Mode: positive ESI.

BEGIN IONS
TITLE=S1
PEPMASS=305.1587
105.036 12
122.035 12
131.001 13
137.061 224 C8H9O2+
138.062 20
149.016 19
153.075 14 C5H13O5+
164.985 21
217.041 12
305.159 999 precursor
END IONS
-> Likely Hexaethylene glycol, OCCOCCOCCOCCOCCOCCO (C12H26O7, [M+Na]+). Another ion of the same compound would help confirm this. Retention 2.0 min.

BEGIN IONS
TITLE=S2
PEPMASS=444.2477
72.083 85 C4H10N+
86.097 132 C5H12N+
114.092 350 C6H12NO+
125.110 147
133.061 184 C4H9N2O3+
143.119 318 C7H15N2O+
153.104 69 C8H13N2O+
171.115 592 C8H15N2O2+
172.118 74
181.098 255 C9H13N2O2+
185.129 78 C9H17N2O2+
199.069 44
199.109 999 C9H15N2O3+
200.112 142
233.081 175 C13H13O4+
246.144 82 C10H20N3O4+
337.108 58
372.089 72
END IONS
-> C19H34N5O7+; most likely C19H33N5O7 as [M+H]+. No structure assigned. Retention 2.1 min.

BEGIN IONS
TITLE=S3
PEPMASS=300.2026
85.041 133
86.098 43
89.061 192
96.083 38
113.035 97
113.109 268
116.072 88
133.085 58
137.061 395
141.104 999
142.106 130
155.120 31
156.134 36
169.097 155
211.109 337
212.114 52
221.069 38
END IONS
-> Composition C12H30NO7+; not identified further. A better scan would help confirm this. Some main peaks are unassigned, so the spectrum may be mixed. Retention 2.1 min.

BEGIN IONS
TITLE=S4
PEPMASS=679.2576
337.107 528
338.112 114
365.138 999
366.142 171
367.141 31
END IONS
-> Tentative formulas, best first: C40H39O10+ 0.20; C33H43O15+ 0.08. Retention 2.2 min.

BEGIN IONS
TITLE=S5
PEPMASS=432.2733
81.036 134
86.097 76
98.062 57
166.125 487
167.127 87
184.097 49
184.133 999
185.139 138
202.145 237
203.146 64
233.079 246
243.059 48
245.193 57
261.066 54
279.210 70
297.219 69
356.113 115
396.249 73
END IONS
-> Small ions: 98.062 C5H8NO+, 86.097 C5H12N+. Retention 2.3 min.

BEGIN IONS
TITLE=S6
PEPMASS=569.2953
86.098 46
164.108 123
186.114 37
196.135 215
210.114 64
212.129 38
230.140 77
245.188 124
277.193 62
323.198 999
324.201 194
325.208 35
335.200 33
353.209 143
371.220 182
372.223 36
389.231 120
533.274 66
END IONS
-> Precursor loses C6H12O6 to 389.231, C12H20O10 to 245.188. Retention 2.3 min.

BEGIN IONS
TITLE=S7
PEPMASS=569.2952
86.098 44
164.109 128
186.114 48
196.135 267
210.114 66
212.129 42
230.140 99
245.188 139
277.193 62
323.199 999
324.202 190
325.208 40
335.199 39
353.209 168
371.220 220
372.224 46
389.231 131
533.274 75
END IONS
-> Precursor loses C6H12O6 to 389.231, C12H20O10 to 245.188. Retention 2.3 min.

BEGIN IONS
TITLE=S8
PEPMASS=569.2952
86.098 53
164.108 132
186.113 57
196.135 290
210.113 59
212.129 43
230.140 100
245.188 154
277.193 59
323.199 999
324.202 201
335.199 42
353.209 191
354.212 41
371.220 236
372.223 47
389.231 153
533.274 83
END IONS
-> Tentative formulas, best first: C24H45N2O13+ 0.19. Precursor loses C6H12O6 to 389.231, C12H20O10 to 245.188. Small ions: 86.098 C5H12N+. Retention 2.4 min.

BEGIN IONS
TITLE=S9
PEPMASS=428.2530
86.096 70 C5H12N+
98.099 52
127.124 146 C7H15N2+
133.062 123 C4H9N2O3+
155.118 626 C8H15N2O+
156.121 70
169.134 427 C9H17N2O+
170.137 68
183.113 999 C9H15N2O2+
184.115 92
197.129 107 C10H17N2O2+
229.119 35
246.144 37
267.173 39
284.095 41
312.159 49 C14H22N3O5+
356.117 78
374.123 84
END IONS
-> C19H34N5O6+; most likely C19H33N5O6 as [M+H]+. No structure assigned. Likely class: Carboxylic acids and derivatives. Retention 2.4 min.

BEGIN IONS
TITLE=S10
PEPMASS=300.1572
85.041 123 C3H5N2O+
96.082 61 C6H10N+
113.035 32
113.109 216 C6H13N2+
124.078 55 C7H10NO+
141.103 999 C7H13N2O+
142.107 67
144.103 44 C7H14NO2+
169.098 159 C8H13N2O2+
211.109 440 C10H15N2O3+ (loss of C3H7NO2)
212.112 41
END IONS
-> C13H22N3O5+; most likely C13H21N3O5 as [M+H]+. No structure assigned. Likely class: Carboxylic acids and derivatives. Retention 2.4 min.

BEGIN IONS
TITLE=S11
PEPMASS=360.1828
86.095 41
102.055 63
105.034 697 C7H5O+
116.072 36
128.108 177
130.051 48
163.076 999 C10H11O2+
164.077 72
167.072 227 C9H11O3+
181.050 40 C9H9O4+
185.082 60 C9H13O4+
208.097 50 C11H14NO3+
209.057 40
215.140 36
249.160 85
END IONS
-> Tentatively Di(propylene glycol) dibenzoate, CC(COCC(C)OC(=O)c1ccccc1)OC(=O)c1ccccc1 (C20H22O5, [M+NH4]+). Retention 2.4 min.
Candidates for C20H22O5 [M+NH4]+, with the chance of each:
Di(propylene glycol) dibenzoate, CC(COCC(C)OC(=O)c1ccccc1)OC(=O)c1ccccc1: 0.60
2-(2-benzoyloxypropoxy)propyl benzoate, CC(COC(=O)c1ccccc1)OCC(C)OC(=O)c1ccccc1: 0.14
2-(1-benzoyloxypropan-2-yloxy)propyl benzoate, CC(COC(=O)c1ccccc1)OC(C)COC(=O)c1ccccc1: 0.06
3-(3-benzoyloxypropoxy)propyl benzoate, O=C(OCCCOCCCOC(=O)c1ccccc1)c1ccccc1: 0.04
something else: 0.16

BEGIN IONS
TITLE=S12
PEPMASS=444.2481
72.083 63
86.098 247 C5H12N+
114.093 492 C6H12NO+
115.096 36
125.109 104 C7H13N2+
133.062 185 C4H9N2O3+
143.119 438 C7H15N2O+
153.104 145 C8H13N2O+
171.114 709 C8H15N2O2+
172.118 88
181.098 159 C9H13N2O2+
185.130 87 C9H17N2O2+
199.109 999 C9H15N2O3+
200.111 110
213.124 33
233.080 42 C8H13N2O6+
246.148 53
284.198 49 C14H26N3O3+
END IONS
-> C19H34N5O7+; most likely C19H33N5O7 as [M+H]+. No structure assigned. Retention 2.7 min.

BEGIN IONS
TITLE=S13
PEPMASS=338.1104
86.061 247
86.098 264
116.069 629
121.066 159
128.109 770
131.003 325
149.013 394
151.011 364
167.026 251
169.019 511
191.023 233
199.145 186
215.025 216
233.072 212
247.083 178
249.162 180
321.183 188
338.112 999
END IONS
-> Small ions: 86.098 C5H12N+, 86.061 C4H8NO+. Commonly read as 86.098 (leucine or isoleucine immonium), though other structures fit. Retention 2.7 min.

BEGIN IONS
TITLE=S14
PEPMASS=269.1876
105.038 115
122.085 152
131.002 112
149.014 236
161.097 77 C11H13O+
165.140 111 C10H17N2+
167.024 121
177.146 90
193.135 190 C11H17N2O+ (loss of C3H8O2)
205.172 223 C13H21N2+ (loss of CH2O2 + H2O)
215.025 108
233.167 849 C14H21N2O+ (loss of 2 H2O)
234.171 136
249.158 85
251.178 973 C14H23N2O2+ (loss of H2O)
252.179 68
267.162 79
269.187 999 precursor
END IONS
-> Composition C14H25N2O3+; not identified further. A better scan would help confirm this. Retention 2.7 min.

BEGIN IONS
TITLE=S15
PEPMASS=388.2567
86.097 44
87.046 57
89.061 999 C4H9O2+ (*CCOCCO)
90.064 68
107.072 49 C4H11O3+ (*OCCOCCO)
114.094 169
116.071 35
128.107 106
133.087 826 C6H13O3+ (*CCOCCOCCO)
134.090 63
177.113 238 C8H17O4+ (*CCOCCOCCOCCO)
219.162 65
221.140 58
371.228 56 C16H35O9+ (loss of NH3)
END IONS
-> Likely Octaethylene glycol, OCCOCCOCCOCCOCCOCCOCCOCCO (C16H34O9, [M+NH4]+). Likely class: Organooxygen compounds. Retention 2.8 min.
Candidates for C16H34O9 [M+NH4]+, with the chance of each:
Octaethylene glycol, OCCOCCOCCOCCOCCOCCOCCOCCO: 0.85
something else: 0.15

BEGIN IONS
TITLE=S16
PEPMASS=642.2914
164.108 104 C10H14NO+
187.064 79
188.073 106 C11H10NO2+
196.135 239 C11H18NO2+
205.099 133 C11H13N2O2+
230.141 173 C11H20NO4+
318.184 236 C17H24N3O3+
392.194 75 C17H30NO9+
396.195 999
397.198 283
408.196 115
426.205 332
427.209 85
444.216 352
445.222 93
462.226 228 C23H32N3O7+
606.270 194 C29H40N3O11+ (loss of 2 H2O)
624.280 137 C29H42N3O12+ (loss of H2O)
END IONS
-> Ion formula probably C29H44N3O13+. Retention 2.9 min.

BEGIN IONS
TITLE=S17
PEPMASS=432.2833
84.047 74
86.100 82
89.061 999 C4H9O2+ (*CCOCCO)
90.064 76
98.100 77
103.039 116 C4H7O3+
107.069 80 C4H11O3+ (*OCCOCCO)
133.087 931 C6H13O3+ (*CCOCCOCCO)
134.092 122
151.042 93
177.114 300 C8H17O4+ (*CCOCCOCCOCCO)
178.117 82
184.135 110 C10H18NO2+
205.092 73
213.044 90
231.056 155
249.066 275
415.258 112 C18H39O10+ (loss of NH3)
END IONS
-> Likely Nonaethylene glycol, OCCOCCOCCOCCOCCOCCOCCOCCOCCO (C18H38O10, [M+NH4]+). Likely class: Organooxygen compounds. Retention 3.0 min.
Candidates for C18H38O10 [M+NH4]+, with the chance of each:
Nonaethylene glycol, OCCOCCOCCOCCOCCOCCOCCOCCOCCO: 0.80
something else: 0.20

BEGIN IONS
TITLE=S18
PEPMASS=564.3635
89.061 643 C4H9O2+ (*CCOCCO)
133.087 999 C6H13O3+ (*CCOCCOCCO)
177.113 513 C8H17O4+ (*CCOCCOCCOCCO)
245.073 157
249.114 588 C14H17O4+
261.045 129 C6H13O11+
263.082 187
267.158 578 C15H23O4+
301.097 208
301.138 186
317.070 179
319.109 643
321.134 139
323.147 216
337.106 270
338.174 406
451.258 131 C21H39O10+
547.335 169 C24H51O13+ (loss of NH3)
END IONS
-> Likely dodecaethylene glycol, OCCOCCOCCOCCOCCOCCOCCOCCOCCOCCOCCOCCO (C24H50O13, [M+NH4]+). Likely class: Organooxygen compounds. Retention 3.3 min.
Candidates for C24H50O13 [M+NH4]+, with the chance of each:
dodecaethylene glycol, OCCOCCOCCOCCOCCOCCOCCOCCOCCOCCOCCOCCO: 0.79
something else: 0.21

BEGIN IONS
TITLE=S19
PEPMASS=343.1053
103.054 67 C8H7+
105.035 979 C7H5O+
106.036 106
107.087 67 C8H11+
121.065 185 C8H9O+
128.108 99
131.049 83 C9H7O+
133.067 101 C9H9O+
135.082 69 C9H11O+
137.061 750 C8H9O2+
138.062 71
140.049 91
145.065 66 C10H9O+
149.025 64 C8H5O3+
163.077 999 C10H11O2+
164.081 93
181.051 692 C9H9O4+
299.097 105
END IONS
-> Tentatively COc1cc(C(=O)OCC2OC(O)C(O)C(O)C2O)cc(OC)c1O or a related isomer (C15H20O10, [M+H-H2O]+). A better scan would help confirm this. Retention 3.4 min.
Candidates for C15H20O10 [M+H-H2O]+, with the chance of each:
COc1cc(C(=O)OCC2OC(O)C(O)C(O)C2O)cc(OC)c1O: 0.28
Benzoic acid + 1O, 2MeO, O-Hex, COc1cc(C(=O)OC2OC(CO)C(O)C(O)C2O)cc(OC)c1O: 0.08
Glucosyringic acid, COc1cc(C(=O)O)cc(OC)c1OC1OC(CO)C(O)C(O)C1O: 0.07
COc1cc(C(=O)OC2C(O)OC(CO)C(O)C2O)cc(OC)c1O: 0.03
something else: 0.54

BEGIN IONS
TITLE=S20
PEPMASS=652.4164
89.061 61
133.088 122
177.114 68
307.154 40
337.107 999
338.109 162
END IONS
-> Ion formula probably C28H62NO15+. Retention 3.5 min.

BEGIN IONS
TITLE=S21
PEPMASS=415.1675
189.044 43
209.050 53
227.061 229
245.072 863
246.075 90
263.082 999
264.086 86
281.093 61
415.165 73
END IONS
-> Ion formula probably C30H23O2+. May be an in-source fragment. Some main peaks are unassigned, so the spectrum may be mixed. Retention 3.5 min.

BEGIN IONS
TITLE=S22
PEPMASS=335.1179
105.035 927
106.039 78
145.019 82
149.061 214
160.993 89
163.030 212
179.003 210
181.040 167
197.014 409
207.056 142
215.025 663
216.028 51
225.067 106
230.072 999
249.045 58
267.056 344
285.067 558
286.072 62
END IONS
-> Likely metal adduct ion. Retention 3.7 min.

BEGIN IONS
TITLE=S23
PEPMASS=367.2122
105.035 30 C7H5O+
123.084 27
167.071 59 C9H11O3+
179.004 26
215.027 32
219.089 60 C9H15O6+
247.087 53
249.149 37 C15H21O3+
251.128 457 C14H19O4+
252.132 83
291.161 35 C17H23O4+ (loss of C3H8O2)
293.138 98 C16H21O5+ (loss of C4H10O)
309.170 72 C17H25O5+ (loss of C3H6O)
349.203 144 C20H29O5+ (loss of H2O)
350.200 30
365.141 131
365.196 250
367.211 999 precursor
END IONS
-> Ion formula probably C20H31O6+. Retention 3.8 min.

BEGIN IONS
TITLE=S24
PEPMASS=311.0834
92.051 222 C6H6N+ (*c1ccc(N)cc1)
108.046 380 C6H6NO+
110.061 33
127.052 36
141.054 38
154.063 108 C6H8N3O2+ (*Nc1cc(OC)nc(OC)n1)
155.070 79 C8H11O3+
156.013 374 C6H6NO2S+ (*S(=O)(=O)c1ccc(N)cc1)
156.078 999 C6H10N3O2+ (*Nc1cc(OC)nc(OC)n1)
157.081 63
173.060 80
218.024 75 C6H8N3O4S+ (*S(=O)(=O)Nc1cc(OC)nc(OC)n1)
230.082 39
245.105 107 C12H13N4O2+ (loss of H2O2S)
311.083 163 precursor
END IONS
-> Likely Sulfadimethoxine, COc1cc(NS(=O)(=O)c2ccc(N)cc2)nc(OC)n1 (C12H14N4O4S, [M+H]+). Likely class: Benzene and substituted derivatives. Retention 3.9 min.
Candidates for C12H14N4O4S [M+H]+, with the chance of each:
Sulfadimethoxine, COc1cc(NS(=O)(=O)c2ccc(N)cc2)nc(OC)n1: 0.79
sulphamoprine, COc1cc(OC)nc(NS(=O)(=O)c2ccc(N)cc2)n1: 0.09
Sulfadoxine, COc1ncnc(NS(=O)(=O)c2ccc(N)cc2)c1OC: 0.05
something else: 0.07

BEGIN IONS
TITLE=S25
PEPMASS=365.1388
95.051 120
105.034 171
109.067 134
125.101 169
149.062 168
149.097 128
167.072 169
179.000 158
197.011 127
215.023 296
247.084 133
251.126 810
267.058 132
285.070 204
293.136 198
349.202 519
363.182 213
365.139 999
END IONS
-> Ion formula probably C20H22NaO5+. A better scan would help confirm this. Retention 3.9 min.

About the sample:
Organism: Homo sapiens
Acquired on: maXis
Preparation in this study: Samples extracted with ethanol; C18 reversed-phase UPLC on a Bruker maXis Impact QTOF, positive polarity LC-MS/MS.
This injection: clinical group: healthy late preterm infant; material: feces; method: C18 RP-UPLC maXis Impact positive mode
